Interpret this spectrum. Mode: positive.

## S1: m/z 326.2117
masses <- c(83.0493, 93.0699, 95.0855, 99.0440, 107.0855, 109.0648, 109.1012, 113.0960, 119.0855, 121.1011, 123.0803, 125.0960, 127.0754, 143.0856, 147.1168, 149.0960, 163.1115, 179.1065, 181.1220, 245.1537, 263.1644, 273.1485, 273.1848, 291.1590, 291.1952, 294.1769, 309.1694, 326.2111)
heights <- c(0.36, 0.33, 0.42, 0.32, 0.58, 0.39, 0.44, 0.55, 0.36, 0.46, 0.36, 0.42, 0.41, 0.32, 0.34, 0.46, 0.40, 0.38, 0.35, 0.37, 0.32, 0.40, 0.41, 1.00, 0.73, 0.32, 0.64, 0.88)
Composition C21H28NO2+; not identified further. A better scan would help confirm this. (p = 0.92). RT 7.4 min.
Peaks:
  326.2111 precursor
  273.1848 C18H25O2+ (loss of C3H3N)
  245.1537 C16H21O2+ (loss of C5H7N)
  181.1220 C11H17O2+
  179.1065 C11H15O2+
  163.1115 C11H15O+
  149.0960 C10H13O+
  147.1168 C11H15+
  143.0856 C11H11+
  127.0754 C7H11O2+
  125.0960 C8H13O+
  119.0855 C9H11+
  113.0960 C7H13O+
  109.1012 C8H13+
  109.0648 C7H9O+
  107.0855 C8H11+
  99.0440 C5H7O2+
  95.0855 C7H11+
  93.0699 C7H9+
  83.0493 C5H7O+

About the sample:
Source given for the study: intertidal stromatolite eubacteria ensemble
Instrument: Q Exactive
Preparation in this study: Water filtered, solid-phase extracted (PPL), eluted with methanol; reverse-phase C18 LC-MS on Q Exactive, positive electrospray.
This injection: material: pool water (dissolved organic matter); site: S6; extract: methanol (100%); setting: stromatolite barrage pool; method: C18 reverse phase, positive ESI, Q Exactive
Title: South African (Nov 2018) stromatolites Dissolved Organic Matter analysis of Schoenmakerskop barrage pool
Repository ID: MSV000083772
